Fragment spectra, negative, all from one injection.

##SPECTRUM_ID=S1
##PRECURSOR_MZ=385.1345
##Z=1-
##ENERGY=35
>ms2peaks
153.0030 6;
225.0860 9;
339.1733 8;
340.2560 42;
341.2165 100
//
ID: Best ion formula, uncertain: C14H25O12-. This ion alone may not settle the call. Much of the strong signal is not assigned to this ion. Elutes at 21.3 min.

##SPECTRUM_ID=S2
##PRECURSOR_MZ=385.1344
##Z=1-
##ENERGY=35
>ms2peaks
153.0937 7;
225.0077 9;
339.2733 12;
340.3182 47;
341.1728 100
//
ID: Best ion formula, uncertain: C14H25O12-. This ion alone may not settle the call. Much of the strong signal is not assigned to this ion. Elutes at 21.3 min.

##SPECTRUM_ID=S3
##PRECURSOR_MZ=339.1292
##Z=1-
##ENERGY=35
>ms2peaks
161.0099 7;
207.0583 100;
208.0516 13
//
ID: Ion formula C13H23O10-; adduct and structure open. A better scan would help confirm this. Much of the strong signal is not assigned to this ion. Elutes at 21.3 min.

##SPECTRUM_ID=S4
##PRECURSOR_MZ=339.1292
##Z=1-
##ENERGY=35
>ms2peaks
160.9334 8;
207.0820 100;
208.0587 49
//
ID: Ion formula C13H23O10-; adduct and structure open. A better scan would help confirm this. Much of the strong signal is not assigned to this ion. Elutes at 21.4 min.

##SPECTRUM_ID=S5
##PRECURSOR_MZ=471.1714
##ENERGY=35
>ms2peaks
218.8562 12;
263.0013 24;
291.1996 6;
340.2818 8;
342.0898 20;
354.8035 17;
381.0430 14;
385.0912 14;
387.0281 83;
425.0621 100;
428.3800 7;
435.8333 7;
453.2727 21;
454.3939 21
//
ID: Best ion formula, uncertain: C18H31O14-. A better scan would help confirm this. Much of the strong signal is not assigned to this ion. Elutes at 21.5 min.

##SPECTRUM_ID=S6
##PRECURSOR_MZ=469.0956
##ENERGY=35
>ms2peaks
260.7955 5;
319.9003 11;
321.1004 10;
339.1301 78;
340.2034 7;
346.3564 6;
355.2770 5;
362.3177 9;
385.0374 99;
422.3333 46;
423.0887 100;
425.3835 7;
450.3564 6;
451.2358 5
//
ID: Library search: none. Tentative formulas, best first: C16H25N2O10S2- (47% of fragment height). If C16H25N2O10S2-: assigned ions: 423.0887 C15H23N2O8S2-, 385.0374 C11H17N2O9S2-, 339.1301 C13H23O10-, 321.1004 C13H21O7S-. Elutes at 21.5 min.

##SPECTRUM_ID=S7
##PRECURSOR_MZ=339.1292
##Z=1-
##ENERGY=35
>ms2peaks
160.9906 8;
207.0664 100 = C11H11O4-;
208.0556 45
//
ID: Likely formula C13H24O10 ([M-H]-, ion C13H23O10-). Likely class: Organooxygen compounds. A better scan would help confirm this. Elutes at 21.5 min.

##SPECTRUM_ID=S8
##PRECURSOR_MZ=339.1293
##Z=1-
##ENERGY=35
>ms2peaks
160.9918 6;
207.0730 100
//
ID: Ion formula C13H23O10-; adduct and structure open. A better scan would help confirm this. Elutes at 21.5 min.

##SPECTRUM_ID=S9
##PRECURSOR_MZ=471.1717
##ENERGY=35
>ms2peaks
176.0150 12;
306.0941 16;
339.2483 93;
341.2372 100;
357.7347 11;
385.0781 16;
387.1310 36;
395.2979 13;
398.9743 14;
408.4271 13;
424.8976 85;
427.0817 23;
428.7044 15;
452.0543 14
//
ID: Best ion formula, uncertain: C18H31O14-. Much of the strong signal is not assigned to this ion. Elutes at 21.5 min.

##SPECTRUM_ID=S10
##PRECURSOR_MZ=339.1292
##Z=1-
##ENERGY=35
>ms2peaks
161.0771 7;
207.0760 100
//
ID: Ion formula C13H23O10-; adduct and structure open. A better scan would help confirm this. Much of the strong signal is not assigned to this ion. Elutes at 21.6 min.

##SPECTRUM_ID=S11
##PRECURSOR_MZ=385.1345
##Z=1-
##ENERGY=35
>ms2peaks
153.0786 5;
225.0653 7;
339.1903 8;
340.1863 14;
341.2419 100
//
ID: Best ion formula, uncertain: C14H25O12-. This ion alone may not settle the call. Much of the strong signal is not assigned to this ion. Elutes at 21.6 min.

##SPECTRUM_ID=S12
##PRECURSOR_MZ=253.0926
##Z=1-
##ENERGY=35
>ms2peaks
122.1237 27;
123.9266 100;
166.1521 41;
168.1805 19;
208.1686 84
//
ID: Best ion formula, uncertain: C9H17O8-. A better scan would help confirm this. Much of the strong signal is not assigned to this ion. Elutes at 21.6 min.

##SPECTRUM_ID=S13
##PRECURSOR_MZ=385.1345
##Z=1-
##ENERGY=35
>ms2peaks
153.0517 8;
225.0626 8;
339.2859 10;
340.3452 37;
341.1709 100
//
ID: Best ion formula, uncertain: C14H25O12-. This ion alone may not settle the call. Much of the strong signal is not assigned to this ion. Elutes at 21.7 min.

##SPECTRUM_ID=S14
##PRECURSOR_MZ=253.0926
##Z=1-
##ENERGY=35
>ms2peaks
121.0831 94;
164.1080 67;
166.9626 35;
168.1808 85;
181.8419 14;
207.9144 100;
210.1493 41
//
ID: Best ion formula, uncertain: C9H17O8-. A better scan would help confirm this. Much of the strong signal is not assigned to this ion. Elutes at 21.7 min.

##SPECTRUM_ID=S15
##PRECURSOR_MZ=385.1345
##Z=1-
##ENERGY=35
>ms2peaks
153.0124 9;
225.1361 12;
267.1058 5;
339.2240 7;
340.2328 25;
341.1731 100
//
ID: Best ion formula, uncertain: C14H25O12-. This ion alone may not settle the call. Much of the strong signal is not assigned to this ion. Elutes at 21.7 min.

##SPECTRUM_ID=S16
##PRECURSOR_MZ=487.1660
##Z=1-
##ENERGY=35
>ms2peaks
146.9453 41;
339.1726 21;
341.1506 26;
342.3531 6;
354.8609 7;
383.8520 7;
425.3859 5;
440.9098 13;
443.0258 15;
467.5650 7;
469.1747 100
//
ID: Best ion formula, uncertain: C18H31O15-. A better scan would help confirm this. Much of the strong signal is not assigned to this ion. Elutes at 21.8 min.

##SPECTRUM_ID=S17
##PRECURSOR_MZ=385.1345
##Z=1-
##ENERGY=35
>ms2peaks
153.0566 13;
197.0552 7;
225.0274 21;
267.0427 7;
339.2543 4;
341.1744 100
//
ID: Ion formula C14H25O12-; adduct and structure open. This ion alone may not settle the call. Much of the strong signal is not assigned to this ion. Elutes at 21.8 min.

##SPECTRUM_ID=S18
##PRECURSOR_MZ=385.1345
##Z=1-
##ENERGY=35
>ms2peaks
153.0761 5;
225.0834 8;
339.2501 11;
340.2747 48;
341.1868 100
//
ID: Best ion formula, uncertain: C14H25O12-. This ion alone may not settle the call. Much of the strong signal is not assigned to this ion. Elutes at 21.8 min.

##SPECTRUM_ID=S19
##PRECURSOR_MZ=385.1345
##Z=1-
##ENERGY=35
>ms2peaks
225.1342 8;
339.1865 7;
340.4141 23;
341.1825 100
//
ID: Best ion formula, uncertain: C14H25O12-. This ion alone may not settle the call. Much of the strong signal is not assigned to this ion. Elutes at 21.8 min.

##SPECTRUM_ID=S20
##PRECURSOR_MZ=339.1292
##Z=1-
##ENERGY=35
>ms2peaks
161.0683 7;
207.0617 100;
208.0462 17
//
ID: Ion formula C13H23O10-; adduct and structure open. A better scan would help confirm this. Much of the strong signal is not assigned to this ion. Elutes at 21.9 min.

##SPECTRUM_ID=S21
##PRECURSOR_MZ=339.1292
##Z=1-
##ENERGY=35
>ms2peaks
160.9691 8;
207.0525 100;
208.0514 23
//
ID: Ion formula C13H23O10-; adduct and structure open. A better scan would help confirm this. Elutes at 21.9 min.

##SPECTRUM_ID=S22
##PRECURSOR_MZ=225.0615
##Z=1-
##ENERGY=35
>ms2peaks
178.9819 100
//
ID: Best ion formula, uncertain: C7H13O8-. Much of the strong signal is not assigned to this ion. Elutes at 21.9 min.

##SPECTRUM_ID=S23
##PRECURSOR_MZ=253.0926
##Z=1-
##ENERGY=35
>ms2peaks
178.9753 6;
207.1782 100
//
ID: Best ion formula, uncertain: C9H17O8-. A better scan would help confirm this. Much of the strong signal is not assigned to this ion. Elutes at 22.1 min.

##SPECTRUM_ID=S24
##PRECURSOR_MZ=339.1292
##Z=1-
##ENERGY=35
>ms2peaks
161.0525 7;
207.0504 100 = C7H11O7-
//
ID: Likely formula C13H24O10 ([M-H]-, ion C13H23O10-). A better scan would help confirm this. Elutes at 22.1 min.

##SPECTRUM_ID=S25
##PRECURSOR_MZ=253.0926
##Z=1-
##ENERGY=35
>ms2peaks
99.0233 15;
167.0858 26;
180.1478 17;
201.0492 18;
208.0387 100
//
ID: Best ion formula, uncertain: C9H17O8-. A better scan would help confirm this. Much of the strong signal is not assigned to this ion. Elutes at 22.1 min.

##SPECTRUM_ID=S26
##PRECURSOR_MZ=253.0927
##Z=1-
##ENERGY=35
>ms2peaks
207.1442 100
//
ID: Best ion formula, uncertain: C9H17O8-. Much of the strong signal is not assigned to this ion. Elutes at 22.1 min.

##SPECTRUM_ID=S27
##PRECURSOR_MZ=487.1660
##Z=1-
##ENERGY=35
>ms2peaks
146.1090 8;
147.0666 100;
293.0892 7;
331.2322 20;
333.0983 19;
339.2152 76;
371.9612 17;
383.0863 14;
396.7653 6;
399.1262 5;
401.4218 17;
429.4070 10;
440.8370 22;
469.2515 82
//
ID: Best ion formula, uncertain: C18H31O15-. Much of the strong signal is not assigned to this ion. Elutes at 22.2 min.

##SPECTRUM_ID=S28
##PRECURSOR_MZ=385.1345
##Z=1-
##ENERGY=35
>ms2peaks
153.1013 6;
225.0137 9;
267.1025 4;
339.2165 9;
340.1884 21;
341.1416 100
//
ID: Best ion formula, uncertain: C14H25O12-. This ion alone may not settle the call. Elutes at 22.2 min.

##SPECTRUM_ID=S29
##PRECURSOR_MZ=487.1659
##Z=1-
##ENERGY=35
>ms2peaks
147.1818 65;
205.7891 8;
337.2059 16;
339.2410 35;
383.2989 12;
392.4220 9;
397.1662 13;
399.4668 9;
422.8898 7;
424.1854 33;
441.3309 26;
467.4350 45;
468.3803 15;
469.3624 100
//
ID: Best ion formula, uncertain: C18H31O15-. A better scan would help confirm this. Much of the strong signal is not assigned to this ion. Elutes at 22.2 min.

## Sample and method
Listed for the study as a whole: Petroselinum crispum, blank sample
Instrument: LTQ-FT (Thermo Fisher Scientific)
Run details: cultivar: Paramount; treatment: cultivation shelf grown; tissue: shoot; organism: Petroselinum crispum
Study: LC-MS analysis of parsley
